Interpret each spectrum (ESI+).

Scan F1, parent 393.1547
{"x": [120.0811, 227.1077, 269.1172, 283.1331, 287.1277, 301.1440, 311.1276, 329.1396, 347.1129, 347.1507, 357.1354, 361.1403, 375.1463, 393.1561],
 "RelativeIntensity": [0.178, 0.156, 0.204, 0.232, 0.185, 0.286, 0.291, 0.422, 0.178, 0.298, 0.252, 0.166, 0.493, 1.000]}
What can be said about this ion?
By mass alone: 120.0811 C8H10N+. Elutes at 4.6 min.

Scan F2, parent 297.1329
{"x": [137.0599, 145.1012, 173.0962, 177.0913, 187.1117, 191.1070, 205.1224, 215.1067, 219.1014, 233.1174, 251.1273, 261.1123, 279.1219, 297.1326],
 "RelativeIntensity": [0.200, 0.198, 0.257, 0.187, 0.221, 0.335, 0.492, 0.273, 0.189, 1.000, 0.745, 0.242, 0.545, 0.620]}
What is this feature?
By mass alone: 137.0599 C8H9O2+. Elutes at 4.6 min.

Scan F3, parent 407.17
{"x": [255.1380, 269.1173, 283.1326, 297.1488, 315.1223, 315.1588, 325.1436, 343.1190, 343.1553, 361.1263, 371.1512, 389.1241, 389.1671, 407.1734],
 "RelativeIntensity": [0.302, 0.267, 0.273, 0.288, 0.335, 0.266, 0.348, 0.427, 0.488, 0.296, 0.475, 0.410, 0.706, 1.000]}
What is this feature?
No annotation. Elutes at 4.6 min.

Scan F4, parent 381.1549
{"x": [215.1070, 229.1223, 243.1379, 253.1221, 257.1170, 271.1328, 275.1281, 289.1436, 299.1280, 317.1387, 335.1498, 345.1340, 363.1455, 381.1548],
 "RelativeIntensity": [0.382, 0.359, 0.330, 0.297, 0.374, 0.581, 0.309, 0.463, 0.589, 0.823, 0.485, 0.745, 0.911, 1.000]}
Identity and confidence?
Not annotated. Elutes at 4.6 min.

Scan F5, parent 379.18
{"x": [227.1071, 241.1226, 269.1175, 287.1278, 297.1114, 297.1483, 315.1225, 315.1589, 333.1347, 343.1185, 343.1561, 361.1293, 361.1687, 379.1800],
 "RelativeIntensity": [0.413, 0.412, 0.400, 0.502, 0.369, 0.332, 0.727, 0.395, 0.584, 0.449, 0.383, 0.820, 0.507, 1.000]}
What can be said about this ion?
Not annotated. Elutes at 4.6 min.

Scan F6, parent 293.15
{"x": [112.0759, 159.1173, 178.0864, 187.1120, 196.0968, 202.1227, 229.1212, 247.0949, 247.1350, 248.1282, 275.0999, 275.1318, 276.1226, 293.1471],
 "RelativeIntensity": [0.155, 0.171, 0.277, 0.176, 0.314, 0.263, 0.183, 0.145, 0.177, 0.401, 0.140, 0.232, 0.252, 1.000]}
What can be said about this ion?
By mass alone: 159.1173 C12H15+, 112.0759 C6H10NO+. Elutes at 4.7 min.

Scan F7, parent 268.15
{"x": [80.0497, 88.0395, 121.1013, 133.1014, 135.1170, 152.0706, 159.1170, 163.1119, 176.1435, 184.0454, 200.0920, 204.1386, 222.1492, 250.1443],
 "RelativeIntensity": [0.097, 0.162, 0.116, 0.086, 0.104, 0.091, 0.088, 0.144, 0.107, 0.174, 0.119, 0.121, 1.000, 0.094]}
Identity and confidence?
By mass alone: 159.1170 C12H15+, 135.1170 C10H15+, 88.0395 C3H6NO2+, 80.0497 C5H6N+. Elutes at 4.7 min.

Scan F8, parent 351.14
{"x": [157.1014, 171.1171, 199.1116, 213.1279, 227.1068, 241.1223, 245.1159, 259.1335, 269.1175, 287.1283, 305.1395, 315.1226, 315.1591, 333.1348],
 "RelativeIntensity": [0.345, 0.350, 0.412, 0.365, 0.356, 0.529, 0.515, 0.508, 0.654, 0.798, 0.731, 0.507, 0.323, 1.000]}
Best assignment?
Likely calcium adduct ion: CaC18H28O2Cl+. Elutes at 4.7 min.

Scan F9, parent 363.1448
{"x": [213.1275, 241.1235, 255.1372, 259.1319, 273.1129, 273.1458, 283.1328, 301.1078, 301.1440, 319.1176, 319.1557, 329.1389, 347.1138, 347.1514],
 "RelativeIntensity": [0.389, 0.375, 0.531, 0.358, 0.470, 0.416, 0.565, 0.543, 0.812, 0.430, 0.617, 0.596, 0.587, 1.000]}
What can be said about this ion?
Not annotated. Elutes at 4.7 min.

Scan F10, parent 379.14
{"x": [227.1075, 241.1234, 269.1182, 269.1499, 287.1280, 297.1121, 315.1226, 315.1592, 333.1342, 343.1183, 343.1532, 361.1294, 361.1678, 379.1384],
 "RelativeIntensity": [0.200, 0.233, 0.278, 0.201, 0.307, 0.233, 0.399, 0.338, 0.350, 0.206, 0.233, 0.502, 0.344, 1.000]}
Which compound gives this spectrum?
Not annotated. Elutes at 4.8 min.

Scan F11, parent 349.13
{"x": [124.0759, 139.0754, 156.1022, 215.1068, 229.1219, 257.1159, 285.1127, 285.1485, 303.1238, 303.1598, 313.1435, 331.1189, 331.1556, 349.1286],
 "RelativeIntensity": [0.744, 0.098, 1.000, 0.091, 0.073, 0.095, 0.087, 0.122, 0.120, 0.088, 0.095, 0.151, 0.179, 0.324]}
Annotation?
By mass alone: 156.1022 C8H14NO2+, 124.0759 C7H10NO+. Elutes at 4.8 min.

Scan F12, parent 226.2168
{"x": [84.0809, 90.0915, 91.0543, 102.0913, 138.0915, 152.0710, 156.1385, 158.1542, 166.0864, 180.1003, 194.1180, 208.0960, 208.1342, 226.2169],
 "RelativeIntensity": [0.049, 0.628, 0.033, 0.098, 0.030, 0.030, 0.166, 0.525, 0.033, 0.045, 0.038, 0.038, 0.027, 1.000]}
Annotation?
By mass alone: 158.1542 C9H20NO+, 156.1385 C9H18NO+, 102.0913 C5H12NO+, 90.0915 C4H12NO+, 84.0809 C5H10N+. Elutes at 4.8 min.

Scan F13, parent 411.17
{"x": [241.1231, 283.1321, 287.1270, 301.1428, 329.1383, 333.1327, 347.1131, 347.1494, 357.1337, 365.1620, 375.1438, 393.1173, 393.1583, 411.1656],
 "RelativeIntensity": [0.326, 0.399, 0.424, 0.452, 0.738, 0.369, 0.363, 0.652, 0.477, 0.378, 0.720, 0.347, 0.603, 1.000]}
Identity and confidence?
Likely calcium adduct ion: CaC16H34NO6Cl+. This scan alone may not settle the call. Elutes at 4.8 min.

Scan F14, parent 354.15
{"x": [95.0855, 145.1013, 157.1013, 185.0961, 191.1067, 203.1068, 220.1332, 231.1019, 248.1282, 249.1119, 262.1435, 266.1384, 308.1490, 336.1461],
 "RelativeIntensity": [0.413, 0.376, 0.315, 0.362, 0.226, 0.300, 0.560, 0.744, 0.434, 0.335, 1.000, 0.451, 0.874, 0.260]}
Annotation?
Likely calcium adduct ion: CaC12H30N2O5S+. Elutes at 4.9 min.

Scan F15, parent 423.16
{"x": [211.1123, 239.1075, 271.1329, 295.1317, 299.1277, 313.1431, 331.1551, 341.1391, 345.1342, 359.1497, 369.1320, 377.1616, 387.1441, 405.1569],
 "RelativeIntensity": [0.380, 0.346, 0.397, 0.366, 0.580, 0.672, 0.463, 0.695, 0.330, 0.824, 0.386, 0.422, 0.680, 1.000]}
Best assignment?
Likely calcium adduct ion: CaC16H33NO7S+. This scan alone may not settle the call. Elutes at 4.9 min.

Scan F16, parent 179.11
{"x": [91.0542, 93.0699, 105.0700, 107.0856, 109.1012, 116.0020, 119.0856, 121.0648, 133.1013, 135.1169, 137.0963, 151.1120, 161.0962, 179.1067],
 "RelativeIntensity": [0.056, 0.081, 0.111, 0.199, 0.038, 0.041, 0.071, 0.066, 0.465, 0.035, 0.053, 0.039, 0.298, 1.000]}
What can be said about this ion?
Unknown. Elutes at 4.9 min.

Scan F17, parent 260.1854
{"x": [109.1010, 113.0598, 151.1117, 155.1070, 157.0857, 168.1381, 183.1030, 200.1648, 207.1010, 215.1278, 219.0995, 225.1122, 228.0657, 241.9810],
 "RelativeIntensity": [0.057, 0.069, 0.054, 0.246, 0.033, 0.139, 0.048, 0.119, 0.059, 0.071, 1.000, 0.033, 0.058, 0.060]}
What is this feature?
By mass alone: 168.1381 C10H18NO+, 155.1070 C9H15O2+, 113.0598 C6H9O2+, 109.1010 C8H13+. Elutes at 4.9 min.

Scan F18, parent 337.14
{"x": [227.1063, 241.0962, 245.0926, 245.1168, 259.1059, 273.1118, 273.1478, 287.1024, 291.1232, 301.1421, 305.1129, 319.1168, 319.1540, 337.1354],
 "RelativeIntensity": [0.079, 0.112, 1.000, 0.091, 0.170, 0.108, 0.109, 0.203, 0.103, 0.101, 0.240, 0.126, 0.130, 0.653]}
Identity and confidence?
No confident match or formula. Elutes at 4.9 min.

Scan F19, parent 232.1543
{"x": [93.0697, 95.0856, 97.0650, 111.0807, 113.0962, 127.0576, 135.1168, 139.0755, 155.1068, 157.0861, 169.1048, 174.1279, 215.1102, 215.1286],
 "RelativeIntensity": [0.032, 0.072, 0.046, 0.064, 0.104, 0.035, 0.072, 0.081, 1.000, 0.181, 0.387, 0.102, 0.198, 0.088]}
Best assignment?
By mass alone: 157.0861 C8H13O3+, 155.1068 C9H15O2+, 113.0962 C7H13O+, 111.0807 C7H11O+, 95.0856 C7H11+. Elutes at 4.9 min.

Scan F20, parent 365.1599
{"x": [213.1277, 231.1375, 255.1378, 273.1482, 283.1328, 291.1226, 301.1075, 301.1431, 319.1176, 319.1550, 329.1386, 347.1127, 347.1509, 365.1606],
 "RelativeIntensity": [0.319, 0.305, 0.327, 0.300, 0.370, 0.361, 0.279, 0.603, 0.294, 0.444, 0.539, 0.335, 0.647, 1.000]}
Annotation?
No annotation. Elutes at 4.9 min.

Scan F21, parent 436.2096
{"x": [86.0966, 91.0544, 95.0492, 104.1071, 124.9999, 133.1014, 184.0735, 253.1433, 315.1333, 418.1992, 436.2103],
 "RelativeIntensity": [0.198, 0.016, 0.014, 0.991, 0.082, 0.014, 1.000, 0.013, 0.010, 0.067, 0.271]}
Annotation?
By mass alone: 104.1071 C5H14NO+, 86.0966 C5H12N+. Elutes at 4.9 min.

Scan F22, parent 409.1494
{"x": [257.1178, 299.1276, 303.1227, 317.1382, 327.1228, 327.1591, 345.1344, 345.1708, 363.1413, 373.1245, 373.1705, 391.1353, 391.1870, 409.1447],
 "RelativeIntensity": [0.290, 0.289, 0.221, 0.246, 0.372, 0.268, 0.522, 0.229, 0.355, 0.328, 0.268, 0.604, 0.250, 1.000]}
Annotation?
No annotation. Elutes at 4.9 min.

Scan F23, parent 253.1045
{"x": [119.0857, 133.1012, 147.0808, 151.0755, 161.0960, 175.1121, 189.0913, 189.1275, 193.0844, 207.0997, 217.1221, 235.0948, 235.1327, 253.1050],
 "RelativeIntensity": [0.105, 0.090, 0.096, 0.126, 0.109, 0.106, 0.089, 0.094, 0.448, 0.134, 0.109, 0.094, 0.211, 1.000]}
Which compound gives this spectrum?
No confident match or formula. Elutes at 5.0 min.

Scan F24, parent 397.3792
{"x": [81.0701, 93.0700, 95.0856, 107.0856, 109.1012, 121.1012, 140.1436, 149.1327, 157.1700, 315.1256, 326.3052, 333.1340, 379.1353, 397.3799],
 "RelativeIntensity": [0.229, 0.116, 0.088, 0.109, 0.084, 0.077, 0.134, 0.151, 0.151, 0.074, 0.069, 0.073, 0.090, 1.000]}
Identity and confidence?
By mass alone: 157.1700 C9H21N2+, 149.1327 C11H17+, 140.1436 C9H18N+, 121.1012 C9H13+, 109.1012 C8H13+, 107.0856 C8H11+, 95.0856 C7H11+, 93.0700 C7H9+, 81.0701 C6H9+. Elutes at 5.0 min.

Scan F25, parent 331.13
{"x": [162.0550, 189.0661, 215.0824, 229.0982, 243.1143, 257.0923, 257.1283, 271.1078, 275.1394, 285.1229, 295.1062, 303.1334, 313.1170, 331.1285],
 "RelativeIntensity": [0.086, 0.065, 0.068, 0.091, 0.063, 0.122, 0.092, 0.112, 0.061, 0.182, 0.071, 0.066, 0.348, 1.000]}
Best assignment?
No annotation. Elutes at 5.0 min.

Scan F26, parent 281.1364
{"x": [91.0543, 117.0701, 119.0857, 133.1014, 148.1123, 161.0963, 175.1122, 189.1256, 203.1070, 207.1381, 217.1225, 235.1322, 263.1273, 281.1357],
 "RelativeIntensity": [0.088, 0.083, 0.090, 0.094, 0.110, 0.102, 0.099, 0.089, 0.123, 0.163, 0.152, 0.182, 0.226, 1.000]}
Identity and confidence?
By mass alone: 148.1123 C10H14N+, 119.0857 C9H11+, 117.0701 C9H9+, 91.0543 C7H7+. Elutes at 5.0 min.

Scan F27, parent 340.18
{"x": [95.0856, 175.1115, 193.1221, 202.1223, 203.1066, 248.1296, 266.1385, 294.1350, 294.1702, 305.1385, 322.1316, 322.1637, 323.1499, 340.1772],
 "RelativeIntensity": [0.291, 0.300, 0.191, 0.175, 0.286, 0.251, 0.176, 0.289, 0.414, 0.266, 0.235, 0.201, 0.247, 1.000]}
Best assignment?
By mass alone: 95.0856 C7H11+. Elutes at 5.0 min.

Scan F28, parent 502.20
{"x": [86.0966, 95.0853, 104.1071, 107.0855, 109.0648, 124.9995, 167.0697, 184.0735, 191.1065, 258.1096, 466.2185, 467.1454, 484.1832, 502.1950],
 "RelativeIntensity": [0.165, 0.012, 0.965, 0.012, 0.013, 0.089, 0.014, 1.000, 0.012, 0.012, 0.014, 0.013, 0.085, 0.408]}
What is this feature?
By mass alone: 104.1071 C5H14NO+, 86.0966 C5H12N+. Elutes at 5.1 min.

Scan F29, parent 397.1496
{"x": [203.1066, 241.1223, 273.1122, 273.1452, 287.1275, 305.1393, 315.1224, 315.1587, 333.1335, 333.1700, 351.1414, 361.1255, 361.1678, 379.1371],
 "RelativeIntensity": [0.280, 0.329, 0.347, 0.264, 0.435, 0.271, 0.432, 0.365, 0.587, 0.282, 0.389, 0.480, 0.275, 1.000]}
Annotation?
No confident match or formula. Elutes at 5.1 min.

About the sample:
Source given for the study: environmental samples
Mass spectrometer: Q Exactive
Study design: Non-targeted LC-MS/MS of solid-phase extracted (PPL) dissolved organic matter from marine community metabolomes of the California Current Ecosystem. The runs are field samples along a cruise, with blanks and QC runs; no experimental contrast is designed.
Run details: method: C18 reverse phase, positive ESI, Q Exactive; material: seawater dissolved organic matter; extract: PPL solid-phase extraction, methanol elution; latitude and longitude as deposited: 34.85 N, 121.44 W
Study: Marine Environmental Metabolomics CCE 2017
